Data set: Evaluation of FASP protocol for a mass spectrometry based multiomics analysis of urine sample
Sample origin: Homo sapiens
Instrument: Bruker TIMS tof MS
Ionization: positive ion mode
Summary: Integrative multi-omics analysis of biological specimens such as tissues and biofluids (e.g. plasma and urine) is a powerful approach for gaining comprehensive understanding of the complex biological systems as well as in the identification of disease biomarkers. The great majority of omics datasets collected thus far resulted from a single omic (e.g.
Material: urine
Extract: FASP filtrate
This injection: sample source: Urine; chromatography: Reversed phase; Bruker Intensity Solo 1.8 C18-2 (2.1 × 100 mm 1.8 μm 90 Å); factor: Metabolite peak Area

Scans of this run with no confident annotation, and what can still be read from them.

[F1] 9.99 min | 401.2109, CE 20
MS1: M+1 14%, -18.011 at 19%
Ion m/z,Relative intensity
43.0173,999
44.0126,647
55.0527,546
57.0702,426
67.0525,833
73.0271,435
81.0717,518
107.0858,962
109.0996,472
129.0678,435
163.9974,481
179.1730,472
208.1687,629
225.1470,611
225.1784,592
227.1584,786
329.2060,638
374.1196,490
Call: Ion formula probably C20H33O8+. A better scan would help confirm this.

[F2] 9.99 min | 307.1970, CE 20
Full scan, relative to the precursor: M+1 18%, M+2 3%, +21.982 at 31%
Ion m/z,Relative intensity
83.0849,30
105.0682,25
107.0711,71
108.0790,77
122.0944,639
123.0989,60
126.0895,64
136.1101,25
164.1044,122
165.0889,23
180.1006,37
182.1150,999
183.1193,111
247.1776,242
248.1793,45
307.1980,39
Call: Fragments: 247.1776 C15H23N2O+, 182.1150 C10H16NO2+, 164.1044 C10H14NO+, 122.0944 C8H12N+, 108.0790 C7H10N+, 107.0711 C4H11O3+. Ion formula probably C17H27N2O3+. Confidence 0.51.

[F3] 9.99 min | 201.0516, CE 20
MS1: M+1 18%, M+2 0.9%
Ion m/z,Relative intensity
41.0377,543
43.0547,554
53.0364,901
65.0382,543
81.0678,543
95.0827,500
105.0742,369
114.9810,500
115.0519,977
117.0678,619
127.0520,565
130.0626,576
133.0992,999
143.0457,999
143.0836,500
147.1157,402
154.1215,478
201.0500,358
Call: The ion is C12H9O3+. A better scan would help confirm this. Much of the strong signal is not assigned to this ion.

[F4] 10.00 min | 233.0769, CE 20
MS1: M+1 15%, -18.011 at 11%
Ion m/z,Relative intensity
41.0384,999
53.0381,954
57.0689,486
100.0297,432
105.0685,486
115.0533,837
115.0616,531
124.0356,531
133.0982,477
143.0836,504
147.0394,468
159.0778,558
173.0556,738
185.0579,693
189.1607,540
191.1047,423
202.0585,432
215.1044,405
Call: Ion formula probably C11H14NaO4+. A better scan would help confirm this. Confidence 0.85.

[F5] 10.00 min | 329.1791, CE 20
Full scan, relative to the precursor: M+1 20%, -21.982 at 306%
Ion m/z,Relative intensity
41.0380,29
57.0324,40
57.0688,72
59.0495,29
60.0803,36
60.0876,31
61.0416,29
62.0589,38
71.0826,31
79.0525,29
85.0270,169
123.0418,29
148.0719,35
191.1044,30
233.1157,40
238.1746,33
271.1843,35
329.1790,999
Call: Ion formula probably C14H25N4O5+. This spectrum alone may not be enough to confirm it. Confidence 0.59.

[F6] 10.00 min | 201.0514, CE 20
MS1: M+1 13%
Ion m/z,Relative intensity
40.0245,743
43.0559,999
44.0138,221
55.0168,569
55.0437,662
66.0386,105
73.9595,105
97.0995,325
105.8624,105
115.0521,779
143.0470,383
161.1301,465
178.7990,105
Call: The ion is C12H9O3+. A better scan would help confirm this. Much of the strong signal is not assigned to this ion.

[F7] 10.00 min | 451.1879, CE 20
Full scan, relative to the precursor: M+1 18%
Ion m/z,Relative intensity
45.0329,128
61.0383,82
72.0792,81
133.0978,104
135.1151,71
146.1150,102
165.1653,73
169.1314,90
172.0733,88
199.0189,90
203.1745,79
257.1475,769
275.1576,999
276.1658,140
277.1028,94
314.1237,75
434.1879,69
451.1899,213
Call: Ion formula probably C21H32NaO9+. A better scan would help confirm this. Confidence 0.78.

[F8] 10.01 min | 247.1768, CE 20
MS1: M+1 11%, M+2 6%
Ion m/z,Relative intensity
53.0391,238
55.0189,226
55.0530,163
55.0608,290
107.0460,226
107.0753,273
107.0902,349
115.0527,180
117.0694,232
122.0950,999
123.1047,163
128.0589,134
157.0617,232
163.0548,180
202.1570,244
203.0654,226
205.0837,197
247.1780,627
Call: Neutral losses: CH3NO to 202.1570. By mass alone: 55.0530 C4H7+, 55.0189 C3H3O+, 53.0391 C4H5+.

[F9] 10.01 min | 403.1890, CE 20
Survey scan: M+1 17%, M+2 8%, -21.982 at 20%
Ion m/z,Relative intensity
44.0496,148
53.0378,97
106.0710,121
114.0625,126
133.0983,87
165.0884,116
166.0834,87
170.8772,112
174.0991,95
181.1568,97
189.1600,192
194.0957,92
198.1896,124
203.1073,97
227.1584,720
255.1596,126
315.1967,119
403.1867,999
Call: Neutral losses: C6H8O6 to 227.1584. By mass alone: 44.0496 C2H6N+.

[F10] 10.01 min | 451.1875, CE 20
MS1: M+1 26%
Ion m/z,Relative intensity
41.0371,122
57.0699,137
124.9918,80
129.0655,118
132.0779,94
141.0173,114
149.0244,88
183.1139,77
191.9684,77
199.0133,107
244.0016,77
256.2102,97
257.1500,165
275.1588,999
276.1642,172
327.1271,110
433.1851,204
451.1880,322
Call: Ion formula probably C21H32NaO9+. A better scan would help confirm this. Confidence 0.79.

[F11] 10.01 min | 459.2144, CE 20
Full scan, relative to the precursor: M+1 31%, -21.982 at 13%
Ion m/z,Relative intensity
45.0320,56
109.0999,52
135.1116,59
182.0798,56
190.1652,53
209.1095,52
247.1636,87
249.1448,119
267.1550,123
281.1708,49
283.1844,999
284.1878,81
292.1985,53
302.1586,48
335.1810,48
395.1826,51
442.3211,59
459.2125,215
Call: Neutral losses: C6H8O6 to 283.1844. By mass alone: 45.0320 C2H5O+.

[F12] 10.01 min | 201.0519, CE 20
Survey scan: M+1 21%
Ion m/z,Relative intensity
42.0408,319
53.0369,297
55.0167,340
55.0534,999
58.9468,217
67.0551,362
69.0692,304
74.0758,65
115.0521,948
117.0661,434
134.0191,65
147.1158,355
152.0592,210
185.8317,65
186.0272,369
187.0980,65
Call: The ion is C12H9O3+. A better scan would help confirm this.

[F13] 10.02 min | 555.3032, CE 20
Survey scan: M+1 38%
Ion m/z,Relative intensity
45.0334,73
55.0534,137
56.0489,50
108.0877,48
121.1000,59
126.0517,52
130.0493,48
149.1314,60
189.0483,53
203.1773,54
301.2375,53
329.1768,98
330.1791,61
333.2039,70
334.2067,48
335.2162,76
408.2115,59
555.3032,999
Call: By mass alone: 56.0489 C3H6N+, 55.0534 C4H7+, 45.0334 C2H5O+.

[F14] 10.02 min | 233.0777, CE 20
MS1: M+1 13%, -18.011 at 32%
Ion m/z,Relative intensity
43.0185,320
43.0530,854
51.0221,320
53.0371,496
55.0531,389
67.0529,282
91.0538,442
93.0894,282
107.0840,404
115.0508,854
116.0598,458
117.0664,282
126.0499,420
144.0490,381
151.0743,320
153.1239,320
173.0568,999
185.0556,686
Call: Ion formula probably C11H14NaO4+. A better scan would help confirm this. Confidence 0.85.

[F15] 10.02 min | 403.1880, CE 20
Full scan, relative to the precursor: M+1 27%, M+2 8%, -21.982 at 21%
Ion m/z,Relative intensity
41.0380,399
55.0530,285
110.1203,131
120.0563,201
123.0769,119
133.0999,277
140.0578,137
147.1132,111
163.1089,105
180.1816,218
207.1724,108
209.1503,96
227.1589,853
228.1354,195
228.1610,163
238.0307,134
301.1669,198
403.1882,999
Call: Neutral losses: C6H8O6 to 227.1589. By mass alone: 55.0530 C4H7+, 41.0380 C3H5+.
